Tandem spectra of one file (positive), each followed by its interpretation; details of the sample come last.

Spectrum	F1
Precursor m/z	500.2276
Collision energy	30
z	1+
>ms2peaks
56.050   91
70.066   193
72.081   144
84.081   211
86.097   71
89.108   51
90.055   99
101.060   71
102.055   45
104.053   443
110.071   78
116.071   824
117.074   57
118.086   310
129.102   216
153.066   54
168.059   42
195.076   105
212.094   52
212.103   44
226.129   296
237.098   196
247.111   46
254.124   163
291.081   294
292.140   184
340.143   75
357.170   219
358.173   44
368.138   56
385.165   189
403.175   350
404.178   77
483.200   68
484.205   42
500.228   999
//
Fragments with one fitting formula: 118.086 C5H12NO2+, 116.071 C5H10NO2+, 102.055 C4H8NO2+, 101.060 C5H9O2+, 90.055 C3H8NO2+, 89.108 C4H13N2+, 86.097 C5H12N+, 84.081 C5H10N+, 72.081 C4H10N+, 70.066 C4H8N+, 56.050 C3H6N+. Ranked ion formulas (unconfirmed): C19H38N3O10S+ 0.14. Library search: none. Retention time: 9.1 min.

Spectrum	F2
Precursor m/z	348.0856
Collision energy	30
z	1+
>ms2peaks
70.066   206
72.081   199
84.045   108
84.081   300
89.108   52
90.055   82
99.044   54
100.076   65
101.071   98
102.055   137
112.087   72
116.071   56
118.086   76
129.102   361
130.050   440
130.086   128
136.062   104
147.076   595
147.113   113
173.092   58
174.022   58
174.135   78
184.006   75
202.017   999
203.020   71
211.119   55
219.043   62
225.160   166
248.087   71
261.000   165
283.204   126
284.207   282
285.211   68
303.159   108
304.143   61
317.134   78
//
Fragments with one fitting formula: 173.092 C7H13N2O3+, 147.113 C6H15N2O2+, 147.076 C5H11N2O3+, 130.050 C5H8NO3+, 118.086 C5H12NO2+, 116.071 C5H10NO2+, 102.055 C4H8NO2+, 101.071 C4H9N2O+, 100.076 C5H10NO+, 99.044 C5H7O2+, 90.055 C3H8NO2+, 89.108 C4H13N2+, 84.081 C5H10N+, 84.045 C4H6NO+, 72.081 C4H10N+, 70.066 C4H8N+. Ranked ion formulas (unconfirmed): C12H18N3O7S+ 0.22. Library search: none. Retention time: 9.1 min.

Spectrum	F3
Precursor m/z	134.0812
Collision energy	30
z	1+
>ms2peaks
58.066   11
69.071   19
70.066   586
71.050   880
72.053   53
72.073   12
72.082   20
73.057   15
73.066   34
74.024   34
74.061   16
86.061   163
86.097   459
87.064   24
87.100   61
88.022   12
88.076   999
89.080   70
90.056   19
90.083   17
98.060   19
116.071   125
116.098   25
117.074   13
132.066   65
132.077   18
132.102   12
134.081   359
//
[M+H]+ of C5H11NO3, probably NC(CCCO)C(=O)O. Likely class: Carboxylic acids and derivatives. Retention time: 9.1 min.
Peaks:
70.066 C4H8N+ (CH2O2 + H2O lost)
71.050 C4H7O+ (CH5NO2 lost)
86.061 C4H8NO+ (CH4O2 lost)
88.076 C4H10NO+ (CH2O2 lost)
116.071 C5H10NO2+ (H2O lost)
134.081 precursor
Chance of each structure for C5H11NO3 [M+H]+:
NC(CCCO)C(=O)O (72%)
not listed (28%)

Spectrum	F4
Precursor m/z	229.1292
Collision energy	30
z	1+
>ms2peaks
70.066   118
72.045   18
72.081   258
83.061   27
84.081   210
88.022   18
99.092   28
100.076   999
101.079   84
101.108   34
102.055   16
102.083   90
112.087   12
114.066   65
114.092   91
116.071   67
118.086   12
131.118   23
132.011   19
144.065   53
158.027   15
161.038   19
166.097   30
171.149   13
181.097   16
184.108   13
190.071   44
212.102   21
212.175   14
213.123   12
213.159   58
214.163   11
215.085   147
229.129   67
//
[M+H]+ of C9H16N4O3; best candidate, uncertain: CC1NC(=NCCCC(N)C(=O)O)N=C1O. Likely class: Carboxylic acids and derivatives. Retention time: 9.1 min.
Peaks:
70.066 C4H8N+ (C5H9N3O3 lost)
72.081 C4H10N+ (C5H7N3O3 lost)
84.081 C5H10N+ (C4H7N3O3 lost)
100.076 C5H10NO+ (C4H7N3O2 lost)
114.066 C4H8N3O+ (C5H9NO2 lost)
114.092 C6H12NO+ (C3H5N3O2 lost)
116.071 C5H10NO2+ (C4H7N3O lost)
144.065 C6H10NO3+ (C3H7N3 lost)
229.129 precursor
Chance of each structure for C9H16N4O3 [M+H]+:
CC1NC(=NCCCC(N)C(=O)O)N=C1O (67%)
CC1N=C(NC(CCCN)C(=O)O)NC1=O (4%)
not listed (29%)

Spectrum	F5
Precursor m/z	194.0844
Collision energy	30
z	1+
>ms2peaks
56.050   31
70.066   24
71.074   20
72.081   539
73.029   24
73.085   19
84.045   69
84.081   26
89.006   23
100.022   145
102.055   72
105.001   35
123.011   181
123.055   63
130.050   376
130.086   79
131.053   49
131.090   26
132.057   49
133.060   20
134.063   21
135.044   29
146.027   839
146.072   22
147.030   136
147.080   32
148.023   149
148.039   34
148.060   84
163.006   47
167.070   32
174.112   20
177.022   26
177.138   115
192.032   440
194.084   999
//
Ion formula probably C7H16NO3S+. Retention time: 9.1 min.
Peaks:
72.081 C4H10N+ (C3H6O3S lost)
84.045 C4H6NO+ (C3H10O2S lost)
100.022 C4H6NS+ (C3H10O3 lost)
102.055 C4H8NO2+ (C3H8OS lost)
105.001 C3H5O2S+ (C4H11NO lost)
123.011 C3H7O3S+ (C4H9N lost)
130.050 C5H8NO3+ (C2H8S lost)
130.086 C6H12NO2+ (CH4OS lost)
146.027 C5H8NO2S+ (C2H8O lost)
194.084 precursor
Chance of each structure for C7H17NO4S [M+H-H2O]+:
3-[2-hydroxypropyl(methyl)amino]propane-1-sulfonic acid, CC(O)CN(C)CCCS(=O)(=O)O (14%)
C[N+](C)(CCO)CCCS(=O)(=O)[O-] (3%)
not listed (83%)

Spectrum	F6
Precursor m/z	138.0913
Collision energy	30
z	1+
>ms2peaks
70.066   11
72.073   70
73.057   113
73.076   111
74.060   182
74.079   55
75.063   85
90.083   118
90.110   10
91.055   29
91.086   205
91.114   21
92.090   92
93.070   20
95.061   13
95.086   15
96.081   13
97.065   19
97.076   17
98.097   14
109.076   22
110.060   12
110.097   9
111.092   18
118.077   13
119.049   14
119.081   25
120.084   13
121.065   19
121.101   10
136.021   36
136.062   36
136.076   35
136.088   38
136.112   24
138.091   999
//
Ion C8H12NO+, likely [M+H]+ of C8H11NO; structure open. Retention time: 9.1 min.

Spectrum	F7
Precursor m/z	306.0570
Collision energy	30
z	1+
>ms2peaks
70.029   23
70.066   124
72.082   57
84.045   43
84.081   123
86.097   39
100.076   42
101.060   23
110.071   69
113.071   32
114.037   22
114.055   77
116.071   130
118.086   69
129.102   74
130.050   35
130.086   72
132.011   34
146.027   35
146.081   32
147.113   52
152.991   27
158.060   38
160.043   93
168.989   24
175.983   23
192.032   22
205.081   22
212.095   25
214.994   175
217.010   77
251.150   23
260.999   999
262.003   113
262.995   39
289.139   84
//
Ion formula probably C10H16N3O4S2+. This ion alone may not settle the call. Retention time: 9.1 min.
Peaks:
70.066 C4H8N+
72.082 C4H10N+
84.045 C4H6NO+
84.081 C5H10N+
100.076 C5H10NO+
110.071 C5H8N3+ (C5H8O4S2 lost)
114.055 C5H8NO2+ (C5H8N2O2S2 lost)
116.071 C5H10NO2+ (C5H6N2O2S2 lost)
118.086 C5H12NO2+ (C5H4N2O2S2 lost)
129.102 C6H13N2O+ (C4H3NO3S2 lost)
130.086 C6H12NO2+ (C4H4N2O2S2 lost)
160.043 C6H10NO2S+ (C4H6N2O2S lost)
214.994 C7H7N2O2S2+ (C3H9NO2 lost)
217.010 C7H9N2O2S2+ (C3H7NO2 lost)
260.999 C8H9N2O4S2+ (C2H7N lost)

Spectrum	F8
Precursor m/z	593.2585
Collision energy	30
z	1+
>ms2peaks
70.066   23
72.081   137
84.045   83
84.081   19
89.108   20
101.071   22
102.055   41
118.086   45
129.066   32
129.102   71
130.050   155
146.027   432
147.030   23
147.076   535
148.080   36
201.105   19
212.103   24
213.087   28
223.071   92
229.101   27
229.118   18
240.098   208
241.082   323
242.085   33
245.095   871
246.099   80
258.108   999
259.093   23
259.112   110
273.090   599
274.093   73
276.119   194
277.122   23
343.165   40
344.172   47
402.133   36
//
Fragments with one fitting formula: 147.076 C5H11N2O3+, 130.050 C5H8NO3+, 84.045 C4H6NO+, 72.081 C4H10N+. Formula: undetermined. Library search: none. Retention time: 9.1 min.

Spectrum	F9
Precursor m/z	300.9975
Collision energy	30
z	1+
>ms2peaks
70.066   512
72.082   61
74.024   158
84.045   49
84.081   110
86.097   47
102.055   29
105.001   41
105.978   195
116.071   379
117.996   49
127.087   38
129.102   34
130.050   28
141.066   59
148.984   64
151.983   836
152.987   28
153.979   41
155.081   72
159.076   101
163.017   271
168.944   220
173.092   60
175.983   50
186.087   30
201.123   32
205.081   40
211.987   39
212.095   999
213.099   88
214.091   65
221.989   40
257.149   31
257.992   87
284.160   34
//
Fragments with one fitting formula: 84.081 C5H10N+, 74.024 C2H4NO2+, 72.082 C4H10N+, 70.066 C4H8N+. Formula: undetermined. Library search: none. Retention time: 9.2 min.

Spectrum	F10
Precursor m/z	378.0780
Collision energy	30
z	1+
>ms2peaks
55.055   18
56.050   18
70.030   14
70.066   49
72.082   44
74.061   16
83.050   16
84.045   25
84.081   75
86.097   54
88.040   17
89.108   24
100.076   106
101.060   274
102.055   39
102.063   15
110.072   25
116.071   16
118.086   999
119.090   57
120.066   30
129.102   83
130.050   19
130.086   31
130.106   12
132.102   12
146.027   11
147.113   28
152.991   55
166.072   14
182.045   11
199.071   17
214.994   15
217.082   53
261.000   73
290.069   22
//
Ranked ion formulas (unconfirmed): C12H16N3O11+ 0.80; C13H20N3O6S2+ 0.13. Top candidate: [M+H]+ of C12H15N3O11. Assuming C12H16N3O11+: fragment formulas: 261.000 C7H5N2O9+, 217.082 C8H13N2O5+, 129.102 C6H13N2O+, 118.086 C5H12NO2+, 101.060 C5H9O2+, 100.076 C5H10NO+, 86.097 C5H12N+, 84.081 C5H10N+, 72.082 C4H10N+, 70.066 C4H8N+. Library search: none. Retention time: 9.2 min.

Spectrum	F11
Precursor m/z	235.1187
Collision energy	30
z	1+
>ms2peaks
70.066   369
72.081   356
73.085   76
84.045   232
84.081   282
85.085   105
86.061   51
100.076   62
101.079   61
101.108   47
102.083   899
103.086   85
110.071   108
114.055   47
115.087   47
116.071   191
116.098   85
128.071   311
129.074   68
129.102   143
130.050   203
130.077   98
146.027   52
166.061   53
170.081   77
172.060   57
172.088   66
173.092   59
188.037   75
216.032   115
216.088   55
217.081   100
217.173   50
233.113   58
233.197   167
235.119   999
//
Ion formula probably C11H15N4O2+. The call may need more than this one scan. Retention time: 9.2 min.
Peaks:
70.066 C4H8N+ (C7H7N3O2 lost)
72.081 C4H10N+ (C7H5N3O2 lost)
84.045 C4H6NO+ (C7H9N3O lost)
84.081 C5H10N+ (C6H5N3O2 lost)
86.061 C4H8NO+ (C7H7N3O lost)
100.076 C5H10NO+ (C6H5N3O lost)
110.071 C5H8N3+ (C6H7NO2 lost)
114.055 C5H8NO2+ (C6H7N3 lost)
115.087 C5H11N2O+ (C6H4N2O lost)
116.071 C5H10NO2+ (C6H5N3 lost)
128.071 C6H10NO2+ (C5H5N3 lost)
166.061 C7H8N3O2+ (C4H7N lost)
172.088 C10H10N3+ (CH5NO2 lost)
235.119 precursor

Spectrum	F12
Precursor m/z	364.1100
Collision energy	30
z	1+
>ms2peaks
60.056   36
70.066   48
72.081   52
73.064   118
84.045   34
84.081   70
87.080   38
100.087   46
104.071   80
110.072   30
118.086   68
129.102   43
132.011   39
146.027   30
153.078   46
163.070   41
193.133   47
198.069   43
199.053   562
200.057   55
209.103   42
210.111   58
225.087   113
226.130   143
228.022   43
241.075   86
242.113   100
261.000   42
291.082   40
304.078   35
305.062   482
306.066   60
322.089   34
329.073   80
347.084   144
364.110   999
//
Mass differences fit NH3 to 347.084, H2O + NH3 to 329.073. Fragments with one fitting formula: 118.086 C5H12NO2+, 104.071 C4H10NO2+, 84.081 C5H10N+, 84.045 C4H6NO+, 72.081 C4H10N+, 70.066 C4H8N+. Formula: undetermined. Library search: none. Retention time: 9.2 min.

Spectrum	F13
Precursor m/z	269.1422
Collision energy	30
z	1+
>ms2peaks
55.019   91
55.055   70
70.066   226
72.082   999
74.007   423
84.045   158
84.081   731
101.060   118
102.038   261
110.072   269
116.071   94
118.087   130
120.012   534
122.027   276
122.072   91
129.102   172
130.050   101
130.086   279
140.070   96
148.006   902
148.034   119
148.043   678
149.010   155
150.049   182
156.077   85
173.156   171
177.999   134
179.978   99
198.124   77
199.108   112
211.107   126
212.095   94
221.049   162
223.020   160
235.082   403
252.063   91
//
Fragments with one fitting formula: 84.081 C5H10N+, 84.045 C4H6NO+, 72.082 C4H10N+, 70.066 C4H8N+, 55.055 C4H7+, 55.019 C3H3O+. Formula: undetermined. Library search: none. The spectrum may be mixed. Retention time: 9.2 min.

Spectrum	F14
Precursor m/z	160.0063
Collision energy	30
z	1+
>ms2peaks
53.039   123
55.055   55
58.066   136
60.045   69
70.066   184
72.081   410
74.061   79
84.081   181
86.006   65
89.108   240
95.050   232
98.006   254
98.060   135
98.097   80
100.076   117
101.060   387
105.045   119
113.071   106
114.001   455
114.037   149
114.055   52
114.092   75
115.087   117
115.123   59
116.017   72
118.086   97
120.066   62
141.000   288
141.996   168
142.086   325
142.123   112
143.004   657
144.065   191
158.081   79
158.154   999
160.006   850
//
Ion formula probably C5H6NO3S+. Much of the strong signal is not assigned to this ion. Retention time: 9.2 min.

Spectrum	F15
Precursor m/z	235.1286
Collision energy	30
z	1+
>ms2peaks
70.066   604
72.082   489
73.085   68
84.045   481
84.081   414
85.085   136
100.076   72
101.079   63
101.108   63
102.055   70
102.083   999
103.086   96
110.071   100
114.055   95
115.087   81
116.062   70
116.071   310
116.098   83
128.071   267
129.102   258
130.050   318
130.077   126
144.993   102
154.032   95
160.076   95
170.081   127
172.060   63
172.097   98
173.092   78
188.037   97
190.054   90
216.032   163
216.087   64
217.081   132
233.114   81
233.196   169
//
Ion formula probably C9H19N2O5+. The call may need more than this one scan. Retention time: 9.2 min.
Peaks:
70.066 C4H8N+ (C5H11NO5 lost)
72.082 C4H10N+ (C5H9NO5 lost)
84.045 C4H6NO+ (C5H13NO4 lost)
84.081 C5H10N+ (C4H9NO5 lost)
100.076 C5H10NO+ (C4H9NO4 lost)
101.108 C5H13N2+ (C4H6O5 lost)
102.055 C4H8NO2+ (C5H11NO3 lost)
114.055 C5H8NO2+ (C4H11NO3 lost)
115.087 C5H11N2O+ (C4H8O4 lost)
116.071 C5H10NO2+ (C4H9NO3 lost)
128.071 C6H10NO2+ (C3H9NO3 lost)
129.102 C6H13N2O+ (C3H6O4 lost)
130.050 C5H8NO3+ (C4H11NO2 lost)
170.081 C8H12NO3+ (CH7NO2 lost)
172.060 C7H10NO4+ (C2H9NO lost)
172.097 C8H14NO3+ (CH5NO2 lost)
173.092 C7H13N2O3+ (C2H6O2 lost)
Chance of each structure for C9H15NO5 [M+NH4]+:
2-(butanoylamino)pentanedioic acid, CCCC(=O)NC(CCC(=O)O)C(=O)O (43%)
not listed (57%)

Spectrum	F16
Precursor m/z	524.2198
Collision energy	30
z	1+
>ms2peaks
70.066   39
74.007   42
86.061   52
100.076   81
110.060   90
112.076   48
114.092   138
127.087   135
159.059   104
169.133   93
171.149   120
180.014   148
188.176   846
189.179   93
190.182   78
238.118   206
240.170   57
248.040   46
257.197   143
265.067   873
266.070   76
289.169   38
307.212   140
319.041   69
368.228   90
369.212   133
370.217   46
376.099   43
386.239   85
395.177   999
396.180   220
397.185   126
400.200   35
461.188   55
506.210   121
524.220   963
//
Mass differences fit H2O to 506.210, C5H7NO3 to 395.177. Fragments with one fitting formula: 86.061 C4H8NO+. Formula: undetermined. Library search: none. Retention time: 9.3 min.

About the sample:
Organism: Mus musculus gut microbiota
Instrument: Thermo Q Exactive Orbitrap
Material: culture medium of fecal microbiota
Method: HILIC positive mode
Treatment: 13C-cellulose
Dose: 4 g/L
Time: 24 h
Sample metadata: matrix: Media
Data set: Analysis of metabolites in gut microbioal culture media and microbial cells
Repository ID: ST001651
